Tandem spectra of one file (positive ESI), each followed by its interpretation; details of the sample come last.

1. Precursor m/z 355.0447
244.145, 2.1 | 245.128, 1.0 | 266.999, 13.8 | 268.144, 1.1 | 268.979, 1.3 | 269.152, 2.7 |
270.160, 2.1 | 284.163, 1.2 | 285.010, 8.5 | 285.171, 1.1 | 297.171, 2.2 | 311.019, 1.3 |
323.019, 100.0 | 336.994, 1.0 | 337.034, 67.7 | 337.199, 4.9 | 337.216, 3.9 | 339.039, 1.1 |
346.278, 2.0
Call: Neutral losses: H2O to 337.034, CH4O to 323.019. Ranked ion formulas (unconfirmed): C18H11O8+, score 0.93. Observed at 2862 s.

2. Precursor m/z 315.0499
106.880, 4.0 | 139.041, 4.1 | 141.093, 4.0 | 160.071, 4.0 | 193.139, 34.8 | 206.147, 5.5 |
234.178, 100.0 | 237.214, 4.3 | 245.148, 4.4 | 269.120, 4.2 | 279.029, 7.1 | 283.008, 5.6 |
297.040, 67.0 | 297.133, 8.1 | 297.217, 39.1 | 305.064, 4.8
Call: Best ion formula, uncertain: C16H11O7+. Some main peaks are unassigned, so the spectrum may be mixed. Observed at 2860 s.

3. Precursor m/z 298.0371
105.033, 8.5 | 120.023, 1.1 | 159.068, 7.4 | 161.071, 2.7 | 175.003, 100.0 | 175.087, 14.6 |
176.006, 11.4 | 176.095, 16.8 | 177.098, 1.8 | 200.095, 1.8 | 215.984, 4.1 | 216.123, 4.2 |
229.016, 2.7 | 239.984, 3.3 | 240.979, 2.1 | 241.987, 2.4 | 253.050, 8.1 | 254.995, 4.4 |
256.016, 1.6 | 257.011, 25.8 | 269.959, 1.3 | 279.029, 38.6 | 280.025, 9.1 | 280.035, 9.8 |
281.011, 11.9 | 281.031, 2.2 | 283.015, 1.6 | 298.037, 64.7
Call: Likely calcium adduct ion: CaC8H17NO6Cl+. Observed at 2947 s.

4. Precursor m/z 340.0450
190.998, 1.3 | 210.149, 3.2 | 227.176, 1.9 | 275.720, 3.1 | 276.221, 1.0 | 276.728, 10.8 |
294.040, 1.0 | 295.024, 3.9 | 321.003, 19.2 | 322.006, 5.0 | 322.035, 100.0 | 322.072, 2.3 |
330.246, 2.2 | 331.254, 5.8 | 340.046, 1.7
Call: Neutral losses: H2O to 322.035. Ranked ion formulas (unconfirmed): C17H10NO7+, score 0.73; C9H16N3O7P2+, score 0.20. The first would be C17H9NO7 as [M+H]+. Observed at 2882 s.

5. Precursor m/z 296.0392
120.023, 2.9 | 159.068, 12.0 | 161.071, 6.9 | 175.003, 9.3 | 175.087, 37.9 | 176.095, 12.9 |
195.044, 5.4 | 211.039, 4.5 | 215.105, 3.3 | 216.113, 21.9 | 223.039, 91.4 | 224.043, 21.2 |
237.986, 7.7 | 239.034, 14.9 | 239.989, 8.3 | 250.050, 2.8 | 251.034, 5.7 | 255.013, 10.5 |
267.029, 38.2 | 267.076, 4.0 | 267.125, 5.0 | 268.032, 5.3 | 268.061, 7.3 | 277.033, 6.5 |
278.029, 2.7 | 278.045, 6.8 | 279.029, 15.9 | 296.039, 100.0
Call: Likely calcium adduct ion: CaC12H16O4S+. Observed at 2868 s.

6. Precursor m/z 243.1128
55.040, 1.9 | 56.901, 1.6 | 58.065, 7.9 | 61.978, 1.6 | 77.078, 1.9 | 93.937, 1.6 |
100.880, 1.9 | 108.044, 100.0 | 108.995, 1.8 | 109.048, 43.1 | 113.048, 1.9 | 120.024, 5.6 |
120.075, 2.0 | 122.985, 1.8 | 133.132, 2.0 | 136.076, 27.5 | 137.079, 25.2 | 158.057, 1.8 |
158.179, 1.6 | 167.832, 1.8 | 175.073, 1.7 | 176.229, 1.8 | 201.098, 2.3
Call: Likely formula C14H14N2O2 ([M+H]+, ion C14H15N2O2+). Observed at 2909 s.
Candidates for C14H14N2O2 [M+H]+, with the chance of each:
0.04 2-ethyl-4-[(4-hydroxyphenyl)diazenyl]phenol, CCc1cc(N=Nc2ccc(O)cc2)ccc1O
0.04 N-[4-(4-aminophenoxy)phenyl]acetamide, CC(=O)Nc1ccc(Oc2ccc(N)cc2)cc1
0.03 4-[(4-hydroxyphenyl)diazenyl]-2,6-dimethylphenol, Cc1cc(N=Nc2ccc(O)cc2)cc(C)c1O
0.89 something else
Peak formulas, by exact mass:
m/z 58.065 C3H8N+ (C11H7NO2 lost)
m/z 108.044 C6H6NO+ (C8H9NO lost)
m/z 136.076 C8H10NO+ (C6H5NO lost)

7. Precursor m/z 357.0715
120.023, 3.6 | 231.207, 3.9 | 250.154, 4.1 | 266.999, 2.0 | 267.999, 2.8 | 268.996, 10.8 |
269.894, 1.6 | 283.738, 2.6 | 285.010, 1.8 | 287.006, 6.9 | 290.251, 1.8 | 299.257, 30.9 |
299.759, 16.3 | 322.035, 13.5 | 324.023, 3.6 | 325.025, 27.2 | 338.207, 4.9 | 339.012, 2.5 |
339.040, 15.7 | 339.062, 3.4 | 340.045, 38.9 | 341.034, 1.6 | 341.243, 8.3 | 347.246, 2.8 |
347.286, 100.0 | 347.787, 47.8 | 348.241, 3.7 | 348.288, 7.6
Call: Neutral losses: NH3 to 340.045, H2O + NH3 to 322.035. Observed at 2872 s.

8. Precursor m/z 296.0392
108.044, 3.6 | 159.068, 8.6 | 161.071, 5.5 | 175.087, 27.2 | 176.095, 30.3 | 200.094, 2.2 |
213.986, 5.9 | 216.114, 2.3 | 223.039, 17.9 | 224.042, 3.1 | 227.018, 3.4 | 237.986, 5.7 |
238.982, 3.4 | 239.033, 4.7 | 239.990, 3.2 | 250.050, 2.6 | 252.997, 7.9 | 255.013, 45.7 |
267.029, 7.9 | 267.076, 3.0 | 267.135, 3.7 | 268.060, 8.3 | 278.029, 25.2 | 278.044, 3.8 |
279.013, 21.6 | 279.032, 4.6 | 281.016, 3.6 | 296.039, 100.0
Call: Likely calcium adduct ion: CaC12H16O4S+. Observed at 2948 s.

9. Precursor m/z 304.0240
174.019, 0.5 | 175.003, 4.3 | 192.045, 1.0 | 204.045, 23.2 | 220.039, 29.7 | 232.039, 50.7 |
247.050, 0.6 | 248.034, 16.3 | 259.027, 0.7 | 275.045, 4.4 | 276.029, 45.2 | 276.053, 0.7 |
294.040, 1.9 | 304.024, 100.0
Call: Likely metal adduct ion. Observed at 2893 s.

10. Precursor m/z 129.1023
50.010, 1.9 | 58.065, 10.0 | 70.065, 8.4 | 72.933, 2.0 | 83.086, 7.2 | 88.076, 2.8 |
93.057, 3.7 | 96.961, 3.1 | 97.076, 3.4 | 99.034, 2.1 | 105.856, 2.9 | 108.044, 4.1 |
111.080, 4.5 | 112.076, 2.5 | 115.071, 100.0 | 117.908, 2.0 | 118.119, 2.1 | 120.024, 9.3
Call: Best ion formula, uncertain: C6H13N2O+. Some main peaks are unassigned, so the spectrum may be mixed. Observed at 2867 s.

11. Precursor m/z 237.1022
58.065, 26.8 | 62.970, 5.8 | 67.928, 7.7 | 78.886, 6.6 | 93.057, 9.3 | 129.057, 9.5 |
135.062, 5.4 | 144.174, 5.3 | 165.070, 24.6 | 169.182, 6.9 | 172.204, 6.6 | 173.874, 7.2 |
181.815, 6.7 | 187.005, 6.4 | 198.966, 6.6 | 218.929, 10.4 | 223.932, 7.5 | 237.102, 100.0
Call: Unassigned. Observed at 2878 s.

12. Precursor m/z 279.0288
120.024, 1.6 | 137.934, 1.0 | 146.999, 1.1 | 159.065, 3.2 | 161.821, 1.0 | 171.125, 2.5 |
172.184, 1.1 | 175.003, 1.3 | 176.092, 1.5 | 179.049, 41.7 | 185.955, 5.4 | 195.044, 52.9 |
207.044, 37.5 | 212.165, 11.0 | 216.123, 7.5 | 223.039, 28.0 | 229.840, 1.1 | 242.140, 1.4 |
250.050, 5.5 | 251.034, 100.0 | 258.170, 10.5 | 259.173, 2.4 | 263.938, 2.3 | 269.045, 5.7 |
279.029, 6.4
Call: Likely formula C16H6O5 ([M+H]+, ion C16H7O5+). Observed at 2903 s.
Candidates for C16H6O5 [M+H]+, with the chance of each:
0.05 naphtho[3,2-e][2]benzofuran-1,3,6,11-tetrone, O=c1oc(=O)c2c1ccc1c(=O)c3ccccc3c(=O)c12
0.05 naphtho[2,3-f][2]benzofuran-1,3,5,10-tetrone, O=c1oc(=O)c2cc3c(=O)c4ccccc4c(=O)c3cc12
0.90 something else
Peak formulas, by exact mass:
m/z 179.049 C13H7O+ (C3O4 lost)
m/z 195.044 C13H7O2+ (C3O3 lost)
m/z 279.029 C16H7O5+ (precursor)

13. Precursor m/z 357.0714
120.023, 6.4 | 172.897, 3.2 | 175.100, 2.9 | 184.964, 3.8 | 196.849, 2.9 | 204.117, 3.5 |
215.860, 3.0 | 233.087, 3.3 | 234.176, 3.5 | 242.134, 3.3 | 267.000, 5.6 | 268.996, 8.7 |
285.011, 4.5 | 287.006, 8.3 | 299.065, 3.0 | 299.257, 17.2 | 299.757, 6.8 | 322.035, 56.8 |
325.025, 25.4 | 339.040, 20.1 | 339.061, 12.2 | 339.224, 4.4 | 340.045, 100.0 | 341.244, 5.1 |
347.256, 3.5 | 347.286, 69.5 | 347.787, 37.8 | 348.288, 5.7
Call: Neutral losses: NH3 to 340.045, H2O to 339.061, H2O + NH3 to 322.035. Observed at 2938 s.

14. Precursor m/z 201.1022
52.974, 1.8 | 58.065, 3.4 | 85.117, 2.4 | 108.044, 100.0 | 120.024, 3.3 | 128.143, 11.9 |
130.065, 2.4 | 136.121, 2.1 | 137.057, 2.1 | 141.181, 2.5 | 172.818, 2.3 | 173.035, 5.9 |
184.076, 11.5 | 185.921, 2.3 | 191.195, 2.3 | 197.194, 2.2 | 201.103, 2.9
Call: Tentatively 4,4`-Oxydianiline, Nc1ccc(Oc2ccc(N)cc2)cc1 (C12H12N2O, [M+H]+). The call may need more than this one scan. Observed at 2949 s.
Candidates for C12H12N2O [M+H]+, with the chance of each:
0.63 4,4`-Oxydianiline, Nc1ccc(Oc2ccc(N)cc2)cc1
0.37 something else
Peak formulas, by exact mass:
m/z 108.044 C6H6NO+ (C6H7N lost)
m/z 184.076 C12H10NO+ (NH3 lost)
m/z 201.103 C12H13N2O+ (precursor)

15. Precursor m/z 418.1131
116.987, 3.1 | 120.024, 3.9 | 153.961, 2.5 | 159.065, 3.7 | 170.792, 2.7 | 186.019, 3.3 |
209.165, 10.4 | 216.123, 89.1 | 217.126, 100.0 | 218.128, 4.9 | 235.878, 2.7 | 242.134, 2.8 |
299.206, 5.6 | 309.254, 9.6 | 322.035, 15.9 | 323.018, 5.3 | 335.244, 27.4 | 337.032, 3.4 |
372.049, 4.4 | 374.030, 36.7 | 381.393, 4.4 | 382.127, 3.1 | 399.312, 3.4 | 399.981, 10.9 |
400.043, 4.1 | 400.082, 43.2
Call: Ranked ion formulas (unconfirmed): C21H24NO4S2+, score 0.19. Observed at 2953 s.

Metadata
Source given for the study: environmental samples
Acquired on: LTQ Orbitrap Velos Pro
Preparation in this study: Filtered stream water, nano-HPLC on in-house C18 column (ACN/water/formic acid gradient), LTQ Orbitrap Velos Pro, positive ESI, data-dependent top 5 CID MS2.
Sample: microcosm type: biotic; health: hydraulic fracturing impacted; material: stream water; treatment: DBNPA biocide; setting: Laurel stream; time: day 21
Dataset: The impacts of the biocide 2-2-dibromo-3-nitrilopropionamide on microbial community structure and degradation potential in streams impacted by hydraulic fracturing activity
Tags: DBNPA, small molecule, bromine, stream water, fracking, metabolite
Accession: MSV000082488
